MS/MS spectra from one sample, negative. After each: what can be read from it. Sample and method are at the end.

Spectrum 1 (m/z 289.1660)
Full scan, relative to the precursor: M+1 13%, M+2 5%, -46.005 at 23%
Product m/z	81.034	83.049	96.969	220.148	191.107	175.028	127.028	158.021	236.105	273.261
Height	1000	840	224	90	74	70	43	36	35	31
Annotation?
Best ion formula, uncertain: C14H25O6-. This scan alone may not settle the call. Eluted at 52 s.
Fragment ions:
- m/z 191.107 C12H15O2- loss of C2H10O4
- m/z 83.049 C5H7O-
- m/z 81.034 C5H5O-

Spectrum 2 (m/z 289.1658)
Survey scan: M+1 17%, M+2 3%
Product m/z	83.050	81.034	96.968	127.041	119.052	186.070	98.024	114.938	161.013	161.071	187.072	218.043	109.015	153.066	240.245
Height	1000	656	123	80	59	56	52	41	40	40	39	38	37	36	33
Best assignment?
C14H25O6-; most likely C14H26O6 as [M-H]-. No structure assigned. Eluted at 55 s.
Fragment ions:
- m/z 127.041 C6H7O3-
- m/z 119.052 C8H7O-
- m/z 83.050 C5H7O-
- m/z 81.034 C5H5O-

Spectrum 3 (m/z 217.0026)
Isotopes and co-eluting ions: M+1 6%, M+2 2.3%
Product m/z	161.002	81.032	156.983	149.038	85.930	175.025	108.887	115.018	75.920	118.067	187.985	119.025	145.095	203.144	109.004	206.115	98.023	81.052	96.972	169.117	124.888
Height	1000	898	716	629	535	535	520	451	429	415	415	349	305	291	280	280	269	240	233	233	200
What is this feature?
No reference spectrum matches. No formula scored well. Neutral losses: H3PO4 to 119.025. Eluted at 52 s.

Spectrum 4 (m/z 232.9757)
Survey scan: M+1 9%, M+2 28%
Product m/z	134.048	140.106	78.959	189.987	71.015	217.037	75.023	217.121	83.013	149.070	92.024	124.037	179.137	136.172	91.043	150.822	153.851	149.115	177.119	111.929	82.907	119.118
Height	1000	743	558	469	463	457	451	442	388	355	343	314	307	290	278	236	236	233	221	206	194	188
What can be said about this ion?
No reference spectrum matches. No formula scored well. Eluted at 53 s.

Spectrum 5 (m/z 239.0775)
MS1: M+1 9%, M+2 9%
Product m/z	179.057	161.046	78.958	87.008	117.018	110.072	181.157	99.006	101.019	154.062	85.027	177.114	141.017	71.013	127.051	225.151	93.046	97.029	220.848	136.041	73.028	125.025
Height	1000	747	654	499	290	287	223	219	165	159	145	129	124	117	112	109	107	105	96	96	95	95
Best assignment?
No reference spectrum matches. No formula scored well. Eluted at 53 s.

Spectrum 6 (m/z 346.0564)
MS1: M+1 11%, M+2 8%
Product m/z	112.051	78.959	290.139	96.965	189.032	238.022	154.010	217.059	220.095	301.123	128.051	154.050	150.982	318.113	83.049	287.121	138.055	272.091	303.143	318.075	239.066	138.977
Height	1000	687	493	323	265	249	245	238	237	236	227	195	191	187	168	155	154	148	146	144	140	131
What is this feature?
Best ion formula, uncertain: C10H13N5O7P-. This scan alone may not settle the call. Eluted at 54 s.

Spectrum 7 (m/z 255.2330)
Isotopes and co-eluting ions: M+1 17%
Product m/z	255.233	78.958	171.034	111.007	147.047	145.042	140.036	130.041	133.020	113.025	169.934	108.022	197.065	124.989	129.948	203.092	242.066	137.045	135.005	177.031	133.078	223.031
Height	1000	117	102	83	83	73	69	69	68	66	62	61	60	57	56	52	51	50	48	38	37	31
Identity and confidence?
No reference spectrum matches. No formula scored well. Eluted at 52 s.

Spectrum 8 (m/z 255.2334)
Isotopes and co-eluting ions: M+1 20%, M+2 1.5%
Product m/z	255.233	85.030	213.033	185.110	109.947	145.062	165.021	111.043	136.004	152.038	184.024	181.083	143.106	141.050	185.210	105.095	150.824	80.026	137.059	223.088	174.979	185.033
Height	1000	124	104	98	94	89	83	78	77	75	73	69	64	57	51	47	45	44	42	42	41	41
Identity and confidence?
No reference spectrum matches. No formula scored well. Eluted at 55 s.
